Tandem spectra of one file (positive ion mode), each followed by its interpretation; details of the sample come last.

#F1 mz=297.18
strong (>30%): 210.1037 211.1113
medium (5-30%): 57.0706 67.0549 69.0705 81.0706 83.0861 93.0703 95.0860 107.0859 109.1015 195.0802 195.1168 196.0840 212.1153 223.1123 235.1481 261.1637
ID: Small ions: 109.1015 C8H13+, 107.0859 C8H11+, 95.0860 C7H11+, 93.0703 C7H9+, 83.0861 C6H11+, 69.0705 C5H9+, 67.0549 C5H7+. It comes off at 6.1 min.

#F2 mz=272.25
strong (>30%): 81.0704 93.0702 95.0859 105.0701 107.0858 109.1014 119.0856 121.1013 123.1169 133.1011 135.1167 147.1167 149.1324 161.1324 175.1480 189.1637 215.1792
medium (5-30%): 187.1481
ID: Unassigned. It comes off at 6.1 min.

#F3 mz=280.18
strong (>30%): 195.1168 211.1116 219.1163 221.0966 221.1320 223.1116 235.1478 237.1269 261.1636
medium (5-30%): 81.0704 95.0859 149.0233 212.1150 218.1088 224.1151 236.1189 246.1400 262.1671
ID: Small ions: 95.0859 C7H11+, 81.0704 C6H9+. It comes off at 6.1 min.

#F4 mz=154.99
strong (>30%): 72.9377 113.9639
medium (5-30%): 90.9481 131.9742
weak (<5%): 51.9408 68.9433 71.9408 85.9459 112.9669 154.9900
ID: Reads as inorganic or metal-containing ion. It comes off at 6.1 min.

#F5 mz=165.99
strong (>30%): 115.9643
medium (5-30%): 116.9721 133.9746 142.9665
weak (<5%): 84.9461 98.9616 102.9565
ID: Reads as inorganic or metal-containing ion. It comes off at 6.1 min.

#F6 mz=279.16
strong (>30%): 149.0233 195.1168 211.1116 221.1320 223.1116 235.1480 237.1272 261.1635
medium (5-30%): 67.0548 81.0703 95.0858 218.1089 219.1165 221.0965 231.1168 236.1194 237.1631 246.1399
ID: Small ions: 95.0858 C7H11+, 81.0703 C6H9+, 67.0548 C5H7+. It comes off at 6.1 min.

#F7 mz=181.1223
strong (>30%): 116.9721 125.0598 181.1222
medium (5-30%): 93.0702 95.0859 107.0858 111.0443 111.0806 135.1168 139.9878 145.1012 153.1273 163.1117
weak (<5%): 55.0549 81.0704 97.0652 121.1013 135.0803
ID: Small ions: 163.1117 C11H15O+, 153.1273 C10H17O+, 135.0803 C9H11O+, 125.0598 C7H9O2+, 111.0806 C7H11O+, 111.0443 C6H7O2+, 107.0858 C8H11+, 97.0652 C6H9O+, 95.0859 C7H11+, 93.0702 C7H9+, 81.0704 C6H9+. It comes off at 6.1 min.

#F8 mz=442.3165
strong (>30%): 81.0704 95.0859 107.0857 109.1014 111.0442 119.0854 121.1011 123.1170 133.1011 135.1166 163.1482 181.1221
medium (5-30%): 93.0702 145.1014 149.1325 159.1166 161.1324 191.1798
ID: Small ions: 163.1482 C12H19+, 161.1324 C12H17+, 159.1166 C12H15+, 149.1325 C11H17+, 145.1014 C11H13+, 123.1170 C9H15+, 119.0854 C9H11+, 111.0442 C6H7O2+, 109.1014 C8H13+, 107.0857 C8H11+, 95.0859 C7H11+, 93.0702 C7H9+, 81.0704 C6H9+. It comes off at 6.1 min.

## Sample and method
Sample origin: Euphorbiaceae
MS platform: Q-Exactive Plus
Preparation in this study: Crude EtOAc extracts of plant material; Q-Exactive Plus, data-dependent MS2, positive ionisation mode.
Material: plant crude extract
Setting: New Caledonia
Extract: ethyl acetate
Method: Q-Exactive Plus, ddMS2, positive mode
Data set: New Caledonian Euphorbiaceae part1
Tags: euphorbiaceae, new-caledonia
